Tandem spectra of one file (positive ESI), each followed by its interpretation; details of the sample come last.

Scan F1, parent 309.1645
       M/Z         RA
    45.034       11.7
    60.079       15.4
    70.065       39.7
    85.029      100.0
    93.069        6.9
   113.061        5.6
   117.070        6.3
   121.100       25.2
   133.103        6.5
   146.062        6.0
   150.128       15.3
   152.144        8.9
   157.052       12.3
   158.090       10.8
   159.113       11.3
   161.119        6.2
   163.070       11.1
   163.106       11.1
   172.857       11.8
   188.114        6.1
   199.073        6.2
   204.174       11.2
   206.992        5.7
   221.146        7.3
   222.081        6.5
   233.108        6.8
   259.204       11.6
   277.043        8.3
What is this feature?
Mass differences fit C6H10O4 to 163.106. Small ions: 163.106 C6H15N2O3+, 152.144 C10H18N+, 150.128 C10H16N+, 117.070 C9H9+, 93.069 C7H9+, 85.029 C4H5O2+, 70.065 C4H8N+, 45.034 C2H5O+. Ranked ion formulas (unconfirmed): C12H25N2O7+ 0.10. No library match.

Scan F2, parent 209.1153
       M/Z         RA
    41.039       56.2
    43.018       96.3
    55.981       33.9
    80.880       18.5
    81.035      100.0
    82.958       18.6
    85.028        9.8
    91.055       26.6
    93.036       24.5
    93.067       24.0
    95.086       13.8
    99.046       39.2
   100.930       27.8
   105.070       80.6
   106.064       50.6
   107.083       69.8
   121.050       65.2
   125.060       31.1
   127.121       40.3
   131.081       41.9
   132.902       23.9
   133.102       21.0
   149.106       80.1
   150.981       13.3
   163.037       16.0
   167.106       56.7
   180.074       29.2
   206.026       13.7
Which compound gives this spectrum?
Small ions: 105.070 C8H9+, 95.086 C7H11+, 43.018 C2H3O+, 41.039 C3H5+. Formula: undetermined. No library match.

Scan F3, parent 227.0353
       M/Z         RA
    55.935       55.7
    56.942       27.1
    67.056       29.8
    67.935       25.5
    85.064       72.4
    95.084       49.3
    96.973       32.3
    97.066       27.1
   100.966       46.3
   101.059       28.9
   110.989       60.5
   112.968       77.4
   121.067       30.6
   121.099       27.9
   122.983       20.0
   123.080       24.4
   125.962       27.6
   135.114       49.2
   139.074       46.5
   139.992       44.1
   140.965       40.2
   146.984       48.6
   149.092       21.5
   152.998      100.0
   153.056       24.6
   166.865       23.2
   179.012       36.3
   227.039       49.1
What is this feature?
Formula: undetermined. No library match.

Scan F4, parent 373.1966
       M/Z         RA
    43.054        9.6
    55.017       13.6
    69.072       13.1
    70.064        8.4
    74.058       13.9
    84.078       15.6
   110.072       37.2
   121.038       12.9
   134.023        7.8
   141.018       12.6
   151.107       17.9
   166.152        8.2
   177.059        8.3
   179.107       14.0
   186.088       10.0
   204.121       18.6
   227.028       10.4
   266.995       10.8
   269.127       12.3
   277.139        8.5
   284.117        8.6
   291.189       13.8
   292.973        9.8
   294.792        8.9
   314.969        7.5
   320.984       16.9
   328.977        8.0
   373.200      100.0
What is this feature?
Small ions: 151.107 C5H15N2O3+, 70.064 C4H8N+, 55.017 C3H3O+, 43.054 C3H7+. Formula: undetermined. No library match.

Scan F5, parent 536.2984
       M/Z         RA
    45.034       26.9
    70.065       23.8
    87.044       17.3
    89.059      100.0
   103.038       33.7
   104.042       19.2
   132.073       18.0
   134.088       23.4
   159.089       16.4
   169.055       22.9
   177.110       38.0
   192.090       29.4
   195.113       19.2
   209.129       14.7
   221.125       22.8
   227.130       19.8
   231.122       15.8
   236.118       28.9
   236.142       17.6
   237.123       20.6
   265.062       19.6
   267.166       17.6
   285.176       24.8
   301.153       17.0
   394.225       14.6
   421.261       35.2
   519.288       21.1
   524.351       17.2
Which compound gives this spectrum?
Small ions: 103.038 C4H7O3+, 89.059 C4H9O2+, 87.044 C4H7O2+, 70.065 C4H8N+, 45.034 C2H5O+. Formula: undetermined. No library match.

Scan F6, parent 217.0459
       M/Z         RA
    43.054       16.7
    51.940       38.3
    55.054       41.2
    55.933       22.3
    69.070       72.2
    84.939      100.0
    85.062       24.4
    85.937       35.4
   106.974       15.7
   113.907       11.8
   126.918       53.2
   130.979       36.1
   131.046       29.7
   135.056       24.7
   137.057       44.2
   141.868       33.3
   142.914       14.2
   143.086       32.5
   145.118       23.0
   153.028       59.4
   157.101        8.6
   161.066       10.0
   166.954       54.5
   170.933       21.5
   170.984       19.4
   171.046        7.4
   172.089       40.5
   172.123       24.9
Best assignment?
Mass differences fit C3H2O3 to 131.046. Small ions: 55.054 C4H7+, 43.054 C3H7+. Formula: undetermined. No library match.

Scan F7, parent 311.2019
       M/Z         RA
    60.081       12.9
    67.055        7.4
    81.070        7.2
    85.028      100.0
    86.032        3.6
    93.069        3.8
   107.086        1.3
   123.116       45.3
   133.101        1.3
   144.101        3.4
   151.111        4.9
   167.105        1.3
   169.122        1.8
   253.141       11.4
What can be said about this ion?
Small ions: 123.116 C9H15+, 85.028 C4H5O2+, 81.070 C6H9+, 67.055 C5H7+, 60.081 C3H10N+. Formula: undetermined. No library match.

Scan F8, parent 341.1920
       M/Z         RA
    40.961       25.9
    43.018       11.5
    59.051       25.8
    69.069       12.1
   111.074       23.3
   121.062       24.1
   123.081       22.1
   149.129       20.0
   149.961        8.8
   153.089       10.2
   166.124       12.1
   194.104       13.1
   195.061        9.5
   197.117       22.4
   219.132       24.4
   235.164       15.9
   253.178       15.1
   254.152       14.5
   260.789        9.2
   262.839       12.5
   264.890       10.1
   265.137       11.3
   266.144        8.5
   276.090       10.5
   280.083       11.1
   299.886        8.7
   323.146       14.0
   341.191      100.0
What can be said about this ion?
Small ions: 123.081 C8H11O+, 69.069 C5H9+, 43.018 C2H3O+. Formula: undetermined. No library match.

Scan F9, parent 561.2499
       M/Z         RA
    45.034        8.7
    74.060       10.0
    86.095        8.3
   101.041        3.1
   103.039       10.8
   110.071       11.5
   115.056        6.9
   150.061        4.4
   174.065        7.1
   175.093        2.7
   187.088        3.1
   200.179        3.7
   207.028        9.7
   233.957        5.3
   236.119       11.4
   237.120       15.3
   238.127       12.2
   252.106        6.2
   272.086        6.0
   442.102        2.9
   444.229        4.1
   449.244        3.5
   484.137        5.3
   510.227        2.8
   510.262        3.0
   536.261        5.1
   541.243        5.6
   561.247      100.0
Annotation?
Mass differences fit HF to 541.243. Small ions: 103.039 C4H7O3+, 74.060 C3H8NO+, 45.034 C2H5O+. Formula: undetermined. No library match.

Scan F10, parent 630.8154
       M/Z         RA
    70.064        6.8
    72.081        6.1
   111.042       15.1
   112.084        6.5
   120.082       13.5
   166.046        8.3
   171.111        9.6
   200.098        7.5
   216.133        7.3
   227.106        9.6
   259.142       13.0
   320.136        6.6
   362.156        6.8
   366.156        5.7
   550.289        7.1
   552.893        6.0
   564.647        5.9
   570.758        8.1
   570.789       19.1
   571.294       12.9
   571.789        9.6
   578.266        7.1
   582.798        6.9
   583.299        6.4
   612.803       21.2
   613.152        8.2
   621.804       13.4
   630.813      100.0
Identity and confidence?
Mass differences fit H2O to 612.803. Small ions: 120.082 C8H10N+, 72.081 C4H10N+. Formula: undetermined. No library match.

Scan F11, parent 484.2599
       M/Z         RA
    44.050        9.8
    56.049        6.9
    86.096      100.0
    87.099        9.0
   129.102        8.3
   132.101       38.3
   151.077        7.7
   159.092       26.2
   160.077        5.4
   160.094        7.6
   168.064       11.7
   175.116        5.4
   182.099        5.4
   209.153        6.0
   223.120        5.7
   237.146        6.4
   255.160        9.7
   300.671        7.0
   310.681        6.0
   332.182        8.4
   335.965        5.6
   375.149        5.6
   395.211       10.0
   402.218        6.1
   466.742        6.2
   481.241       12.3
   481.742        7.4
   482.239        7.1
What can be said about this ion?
Small ions: 86.096 C5H12N+, 56.049 C3H6N+, 44.050 C2H6N+. Formula: undetermined. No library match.

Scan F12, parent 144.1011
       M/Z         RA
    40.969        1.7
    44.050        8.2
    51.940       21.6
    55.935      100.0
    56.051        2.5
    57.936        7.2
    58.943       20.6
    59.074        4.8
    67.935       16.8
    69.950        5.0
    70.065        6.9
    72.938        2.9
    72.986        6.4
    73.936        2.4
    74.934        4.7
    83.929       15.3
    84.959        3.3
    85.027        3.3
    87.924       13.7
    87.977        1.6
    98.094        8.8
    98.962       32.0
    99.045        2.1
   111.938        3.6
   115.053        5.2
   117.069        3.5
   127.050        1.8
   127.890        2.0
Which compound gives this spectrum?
Tentative composition C7H14NO2+. The call may need more than this one scan. Some main peaks are unassigned, so the spectrum may be mixed.

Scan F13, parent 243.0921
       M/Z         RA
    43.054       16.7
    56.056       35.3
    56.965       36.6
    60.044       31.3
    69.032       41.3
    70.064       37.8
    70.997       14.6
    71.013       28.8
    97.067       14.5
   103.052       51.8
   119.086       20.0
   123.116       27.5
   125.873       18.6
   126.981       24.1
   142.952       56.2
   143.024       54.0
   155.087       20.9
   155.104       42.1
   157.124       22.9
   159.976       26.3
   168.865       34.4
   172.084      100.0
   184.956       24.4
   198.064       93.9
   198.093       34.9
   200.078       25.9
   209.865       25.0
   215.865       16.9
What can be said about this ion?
Small ions: 71.013 C3H3O2+, 70.064 C4H8N+, 60.044 C2H6NO+, 43.054 C3H7+. Formula: undetermined. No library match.

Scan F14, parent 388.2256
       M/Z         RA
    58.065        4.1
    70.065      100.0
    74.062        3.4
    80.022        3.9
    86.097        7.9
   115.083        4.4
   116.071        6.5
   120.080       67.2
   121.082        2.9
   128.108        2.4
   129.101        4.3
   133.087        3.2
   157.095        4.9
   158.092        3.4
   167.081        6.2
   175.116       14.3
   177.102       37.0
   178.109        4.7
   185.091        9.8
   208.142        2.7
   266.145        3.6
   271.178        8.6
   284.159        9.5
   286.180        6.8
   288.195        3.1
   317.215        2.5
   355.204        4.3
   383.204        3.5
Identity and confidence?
Small ions: 120.080 C8H10N+, 116.071 C5H10NO2+, 86.097 C5H12N+, 70.065 C4H8N+. Ranked ion formulas (unconfirmed): C18H34N3O4S+ 0.11. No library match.

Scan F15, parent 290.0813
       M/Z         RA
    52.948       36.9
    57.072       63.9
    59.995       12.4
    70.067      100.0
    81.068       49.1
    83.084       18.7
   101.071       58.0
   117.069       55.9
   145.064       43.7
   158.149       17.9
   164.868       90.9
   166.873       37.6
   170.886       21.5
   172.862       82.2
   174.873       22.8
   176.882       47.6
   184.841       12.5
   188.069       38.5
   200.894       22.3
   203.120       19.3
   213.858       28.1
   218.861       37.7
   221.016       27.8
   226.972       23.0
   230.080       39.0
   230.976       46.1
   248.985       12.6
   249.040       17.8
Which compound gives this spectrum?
Small ions: 101.071 C4H9N2O+, 83.084 C6H11+. Formula: undetermined. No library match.

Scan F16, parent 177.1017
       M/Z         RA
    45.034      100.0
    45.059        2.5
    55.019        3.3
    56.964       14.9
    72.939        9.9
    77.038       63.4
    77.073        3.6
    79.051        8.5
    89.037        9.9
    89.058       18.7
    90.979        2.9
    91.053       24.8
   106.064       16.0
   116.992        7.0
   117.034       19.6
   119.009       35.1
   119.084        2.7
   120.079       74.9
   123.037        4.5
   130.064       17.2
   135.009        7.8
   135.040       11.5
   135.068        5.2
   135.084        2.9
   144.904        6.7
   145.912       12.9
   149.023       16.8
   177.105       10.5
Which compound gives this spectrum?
Likely formula C10H12N2O ([M+H]+, ion C10H13N2O+). Confidence 0.81.
Peak assignments: m/z 130.064 C9H8N+ (CH5NO lost); m/z 117.034 C8H5O+ (C2H8N2 lost); m/z 91.053 C7H7+ (C3H6N2O lost); m/z 77.038 C6H5+ (C4H8N2O lost); m/z 45.034 C2H5O+ (C8H8N2 lost)

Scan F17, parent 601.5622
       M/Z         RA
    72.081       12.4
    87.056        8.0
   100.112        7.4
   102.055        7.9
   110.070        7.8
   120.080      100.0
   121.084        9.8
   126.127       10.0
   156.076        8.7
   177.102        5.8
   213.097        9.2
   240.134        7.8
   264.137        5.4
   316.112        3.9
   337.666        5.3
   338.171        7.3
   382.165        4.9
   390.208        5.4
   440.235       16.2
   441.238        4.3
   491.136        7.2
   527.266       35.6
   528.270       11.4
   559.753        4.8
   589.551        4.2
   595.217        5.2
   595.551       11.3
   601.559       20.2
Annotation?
Small ions: 126.127 C8H16N+, 120.080 C8H10N+, 102.055 C4H8NO2+, 100.112 C6H14N+, 87.056 C3H7N2O+, 72.081 C4H10N+. Formula: undetermined. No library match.

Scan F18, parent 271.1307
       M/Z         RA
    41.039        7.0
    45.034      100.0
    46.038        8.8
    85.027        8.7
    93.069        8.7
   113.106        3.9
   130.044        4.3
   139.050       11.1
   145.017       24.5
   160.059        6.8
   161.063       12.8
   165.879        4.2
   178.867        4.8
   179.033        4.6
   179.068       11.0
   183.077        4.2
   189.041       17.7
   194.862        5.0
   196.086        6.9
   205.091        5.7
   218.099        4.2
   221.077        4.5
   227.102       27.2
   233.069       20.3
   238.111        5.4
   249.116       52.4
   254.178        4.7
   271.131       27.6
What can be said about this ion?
Small ions: 45.034 C2H5O+, 41.039 C3H5+. Formula: undetermined. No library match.

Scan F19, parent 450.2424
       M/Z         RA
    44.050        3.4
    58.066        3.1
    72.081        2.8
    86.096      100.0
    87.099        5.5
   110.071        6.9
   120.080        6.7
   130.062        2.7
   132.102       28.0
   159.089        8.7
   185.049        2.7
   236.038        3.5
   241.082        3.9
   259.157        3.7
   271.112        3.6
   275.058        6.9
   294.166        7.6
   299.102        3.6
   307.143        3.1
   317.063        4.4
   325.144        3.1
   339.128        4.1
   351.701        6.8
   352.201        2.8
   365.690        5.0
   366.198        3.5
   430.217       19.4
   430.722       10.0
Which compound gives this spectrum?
Small ions: 120.080 C8H10N+, 86.096 C5H12N+. Formula: undetermined. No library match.

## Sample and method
Source: Homo sapiens
Acquired on: 6545 Q-TOF LC/MS
Study: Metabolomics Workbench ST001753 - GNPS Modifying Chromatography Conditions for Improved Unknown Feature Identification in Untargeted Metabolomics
